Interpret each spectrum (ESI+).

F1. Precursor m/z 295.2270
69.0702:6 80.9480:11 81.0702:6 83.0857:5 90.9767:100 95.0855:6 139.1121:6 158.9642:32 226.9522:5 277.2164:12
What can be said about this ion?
Ion C18H31O3+, likely [M+H]+ of C18H30O3; structure open. Much of the strong signal is not assigned to this ion. Observed at 5.7 min.

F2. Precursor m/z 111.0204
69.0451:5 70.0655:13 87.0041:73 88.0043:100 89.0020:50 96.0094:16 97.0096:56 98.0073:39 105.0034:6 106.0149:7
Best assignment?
No annotation. Observed at 5.9 min.

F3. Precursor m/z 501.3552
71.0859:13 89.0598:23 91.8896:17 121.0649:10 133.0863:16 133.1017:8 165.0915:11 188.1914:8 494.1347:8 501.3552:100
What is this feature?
Ion formula probably C29H50NaO5+. Another ion of the same compound would help confirm this. Observed at 5.8 min.

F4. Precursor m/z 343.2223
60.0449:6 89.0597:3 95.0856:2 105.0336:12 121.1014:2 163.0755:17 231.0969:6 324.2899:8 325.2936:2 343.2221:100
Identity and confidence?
Low-mass fragments fit 121.1014 C9H13+, 95.0856 C7H11+, 89.0597 C4H9O2+, 60.0449 C2H6NO+. Observed at 5.6 min.

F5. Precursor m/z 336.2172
57.0704:8[C4H9+] 71.0858:5[C5H11+] 95.0856:10[C7H11+] 108.0445:6[C6H6NO+] 109.1014:7[C8H13+] 136.0397:70[C7H6NO2+] 137.0430:6 154.0501:11[C7H8NO3+ (loss of C12H22O)] 318.2065:17[C19H28NO3+ (loss of H2O)] 336.2171:100[precursor]
What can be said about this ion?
[M+H]+ of C19H29NO4; a weak lead is 5-(dodecanoylamino)-2-hydroxybenzoic acid, CCCCCCCCCCCC(=O)Nc1ccc(O)c(C(=O)O)c1 or something close to it. Class: Benzene and substituted derivatives. Observed at 5.7 min.
Structure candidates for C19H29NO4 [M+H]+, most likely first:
  5-(dodecanoylamino)-2-hydroxybenzoic acid, CCCCCCCCCCCC(=O)Nc1ccc(O)c(C(=O)O)c1, p=0.64
  other, p=0.36

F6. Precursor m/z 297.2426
62.0605:100 67.0546:37[C5H7+] 69.0702:61[C5H9+] 81.0700:68[C6H9+] 95.0856:83[C7H11+] 107.0857:38[C8H11+ (loss of C10H22O3)] 109.1013:50[C8H13+ (loss of C10H20O3)] 121.1015:35[C9H13+ (loss of C9H20O3)] 139.1122:80[C9H15O+ (loss of C9H18O2)] 279.2319:75[C18H31O2+ (loss of H2O)]
Best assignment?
Ion formula C18H33O3+; adduct and structure open. Class: Fatty Acyls. Observed at 5.8 min.

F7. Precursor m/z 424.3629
89.0598:100 133.0863:61 151.0969:5[C6H15O4+] 177.1127:7 239.1490:62[C10H23O6+ (loss of C12H27N)] 240.1524:7
Best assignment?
[M+NH4]+ of C22H46O6; probably Laureth-5, CCCCCCCCCCCCOCCOCCOCCOCCOCCO or a near isomer. Class: Organooxygen compounds. Observed at 6.0 min.
Structure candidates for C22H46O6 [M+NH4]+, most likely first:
  Laureth-5, CCCCCCCCCCCCOCCOCCOCCOCCOCCO, p=0.49
  CCCCCCCCCCC(C)OCCOCCOCCOCCOCCO, p=0.17
  CCCCCCCCCC(CC)OCCOCCOCCOCCOCCO, p=0.09
  CCCCCCCC(CCCC)OCCOCCOCCOCCOCCO, p=0.04
  other, p=0.21

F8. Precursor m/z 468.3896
89.0598:100 90.0632:4 133.0863:64 134.0895:5 177.1125:16 283.1753:55[C12H27O7+ (loss of C12H27N)] 284.1785:7
Identity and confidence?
Ion C24H54NO7+, likely [M+NH4]+ of C24H50O7; structure open. Class: Organooxygen compounds. Observed at 5.9 min.
Structure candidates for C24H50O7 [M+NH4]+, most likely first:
  Hexaethylene glycol monododecyl ether, CCCCCCCCCCCCOCCOCCOCCOCCOCCOCCO, p=0.38
  CCCCCCCCCCC(C)OCCOCCOCCOCCOCCOCCO (in silico), p=0.05
  other, p=0.57

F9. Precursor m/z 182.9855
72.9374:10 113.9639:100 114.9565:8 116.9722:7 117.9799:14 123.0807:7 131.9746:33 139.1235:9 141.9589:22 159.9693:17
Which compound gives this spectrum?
Likely inorganic or metal-containing ion. Observed at 5.7 min.

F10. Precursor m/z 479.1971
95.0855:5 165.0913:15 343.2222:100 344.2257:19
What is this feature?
Low-mass fragments fit 165.0913 C10H13O2+, 95.0855 C7H11+. Observed at 5.6 min.

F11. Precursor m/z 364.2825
71.0859:4[C5H11+] 88.1122:4[C5H14N+] 89.0597:4 91.8888:7 97.0647:3[C6H9O+] 105.0701:4[C8H9+] 109.1014:3[C8H13+] 195.1232:5 349.2952:4 364.2823:100[precursor]
Annotation?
Ion formula C20H39NNaO3+; adduct and structure open. Another ion of the same compound would help confirm this. Observed at 5.8 min.

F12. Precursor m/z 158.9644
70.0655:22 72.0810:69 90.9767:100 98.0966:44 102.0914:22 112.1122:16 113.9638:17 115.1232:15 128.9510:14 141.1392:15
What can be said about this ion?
No confident match or formula. Observed at 5.6 min.

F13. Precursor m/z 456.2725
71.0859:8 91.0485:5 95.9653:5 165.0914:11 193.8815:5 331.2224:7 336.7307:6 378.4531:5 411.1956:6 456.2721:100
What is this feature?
Ion formula C25H39NNaO5+; adduct and structure open. Another ion of the same compound would help confirm this. Observed at 5.6 min.

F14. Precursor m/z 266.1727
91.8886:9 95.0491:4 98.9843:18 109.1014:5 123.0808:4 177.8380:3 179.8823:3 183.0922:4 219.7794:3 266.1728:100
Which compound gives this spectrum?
Low-mass fragments fit 109.1014 C8H13+. Observed at 5.7 min.

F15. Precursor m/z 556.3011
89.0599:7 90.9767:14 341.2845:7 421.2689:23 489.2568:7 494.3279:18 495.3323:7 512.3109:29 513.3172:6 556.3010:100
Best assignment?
Losses from the precursor: CO2 to 512.3109. Low-mass fragments fit 89.0599 C4H9O2+. Often a marker: 89.0599 (polyethylene glycol unit); isomers are possible. Observed at 5.8 min.

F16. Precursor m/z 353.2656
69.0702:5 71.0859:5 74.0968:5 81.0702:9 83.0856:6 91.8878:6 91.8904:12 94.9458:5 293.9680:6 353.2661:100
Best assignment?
Ion formula probably C19H38NaO4+. Another ion of the same compound would help confirm this. Observed at 5.9 min.

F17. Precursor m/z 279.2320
57.0704:23[C4H9+] 67.0546:18[C5H7+] 69.0702:13[C5H9+] 81.0701:22[C6H9+ (loss of C12H22O2)] 95.0857:23[C7H11+ (loss of C11H20O2)] 109.1014:13[C8H13+ (loss of C10H18O2)] 121.1015:21[C9H13+ (loss of C9H18O2)] 139.1121:15[C9H15O+ (loss of C9H16O)] 149.0236:100 279.2326:18[precursor]
Annotation?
Ion formula C18H31O2+; adduct and structure open. Class: Fatty Acyls. A better scan would help confirm this. Observed at 5.9 min.

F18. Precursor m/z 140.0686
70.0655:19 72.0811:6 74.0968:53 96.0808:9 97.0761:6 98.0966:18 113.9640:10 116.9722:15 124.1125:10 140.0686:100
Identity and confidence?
Low-mass fragments fit 72.0811 C4H10N+, 70.0655 C4H8N+. Often a marker: 70.0655 (proline immonium); isomers are possible. Observed at 5.8 min.

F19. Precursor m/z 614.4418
161.1326:15[C12H17+] 202.0844:66 203.0878:26 205.1226:21[C13H17O2+] 313.1523:53[C15H23NO6+•] 314.1558:44 325.1524:27[C16H23NO6+•] 326.1556:23 357.2790:100[C24H37O2+] 358.2823:28
Annotation?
Ion formula probably C37H60NO6+. Observed at 5.7 min.

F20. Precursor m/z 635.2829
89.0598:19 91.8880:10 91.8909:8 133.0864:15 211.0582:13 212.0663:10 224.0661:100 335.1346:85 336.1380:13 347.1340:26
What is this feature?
Low-mass fragments fit 133.0864 C6H13O3+, 89.0598 C4H9O2+. Often a marker: 89.0598 (polyethylene glycol unit); isomers are possible. Observed at 5.8 min.

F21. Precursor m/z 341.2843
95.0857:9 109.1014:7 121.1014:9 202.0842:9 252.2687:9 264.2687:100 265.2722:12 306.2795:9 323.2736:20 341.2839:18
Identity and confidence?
Ion formula probably C24H37O+. A better scan would help confirm this. Much of the strong signal is not assigned to this ion. Observed at 5.8 min.

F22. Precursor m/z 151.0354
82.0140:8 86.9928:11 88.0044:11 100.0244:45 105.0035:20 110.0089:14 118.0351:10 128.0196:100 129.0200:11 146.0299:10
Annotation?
Reads as magnesium adduct ion (MgC5H7N2O2+). Observed at 5.7 min.

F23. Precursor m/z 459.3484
89.0598:5 165.0913:100[C10H13O2+] 166.0946:12
Best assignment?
Ion formula probably C29H47O4+. Class: Prenol lipids. Observed at 5.9 min.

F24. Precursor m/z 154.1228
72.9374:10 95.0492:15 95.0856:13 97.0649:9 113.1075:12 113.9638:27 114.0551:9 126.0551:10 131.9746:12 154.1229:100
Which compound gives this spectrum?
Ion C9H16NO+, likely [M+H]+ of C9H15NO; structure open. Observed at 5.7 min.

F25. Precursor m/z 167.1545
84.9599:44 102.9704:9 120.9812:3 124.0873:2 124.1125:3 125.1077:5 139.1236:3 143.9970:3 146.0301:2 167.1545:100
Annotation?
Ion formula probably C10H19N2+. This spectrum alone may not be enough to confirm it. Observed at 5.8 min.

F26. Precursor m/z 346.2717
62.0604:2[C2H8NO+] 81.0701:1[C6H9+] 95.0856:1[C7H11+] 119.0858:1[C9H11+] 133.1015:1[C10H13+] 346.2718:100[precursor]
Which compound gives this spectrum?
Tentatively the lipid NAE 18:2 (C20H37NO2, [M+Na]+). Another ion of the same compound would help confirm this. Observed at 5.9 min.

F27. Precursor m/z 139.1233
70.0655:6[C4H8N+ (loss of C4H7N)] 74.0967:17[C4H12N+ (loss of C4H3N)] 96.0808:3[C6H10N+ (loss of C2H5N)] 97.0761:6[C5H9N2+ (loss of C3H6)] 98.0965:9[C6H12N+ (loss of C2H3N)] 111.0918:6[C6H11N2+ (loss of C2H4)] 113.9638:3 116.9721:10 121.0401:3 139.1234:100[precursor]
Identity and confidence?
Ion formula probably C8H15N2+. A better scan would help confirm this. Observed at 5.8 min.

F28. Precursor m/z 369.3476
57.0704:8[C4H9+] 62.0605:100[C2H8NO+] 71.0858:15[C5H11+] 85.1012:9[C6H13+] 95.0856:8[C7H11+] 121.0651:17[C8H9O+] 165.0913:19[C10H13O2+] 227.1280:25 324.2899:37[C20H38NO2+ (loss of C2H7N)] 325.2928:12
What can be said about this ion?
Ion formula probably C22H45N2O2+. Observed at 5.9 min.

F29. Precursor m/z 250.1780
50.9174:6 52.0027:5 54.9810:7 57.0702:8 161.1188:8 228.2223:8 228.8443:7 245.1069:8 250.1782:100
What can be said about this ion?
Ion formula C13H25NNaO2+; adduct and structure open. Another ion of the same compound would help confirm this. Observed at 5.6 min.

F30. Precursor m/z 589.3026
124.0761:5[C7H10NO+] 180.1023:64[C10H14NO2+] 181.1057:7 299.1392:100[C17H19N2O3+] 300.1426:18 301.1556:9[C17H21N2O3+] 303.1707:28[C17H23N2O3+] 304.1740:5
What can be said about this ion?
[M+H]+ of C33H40N4O6; a weak lead is C=CC1=C(C)C(Cc2[nH]c(Cc3[nH]c(C=C4NC(=O)C(C)=C4CC)c(C)c3CCC(=O)O)c(CCC(=O)O)c2C)NC1=O or something close to it. Class: Tetrapyrroles and derivatives. Observed at 5.9 min.

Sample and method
Organism: Homo sapiens
Instrument: Q Exactive
Preparation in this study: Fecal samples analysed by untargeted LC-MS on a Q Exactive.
Clinical group: inflammatory bowel disease
Material: feces
Dataset: IBD Stool Samples Metabolomics
Repository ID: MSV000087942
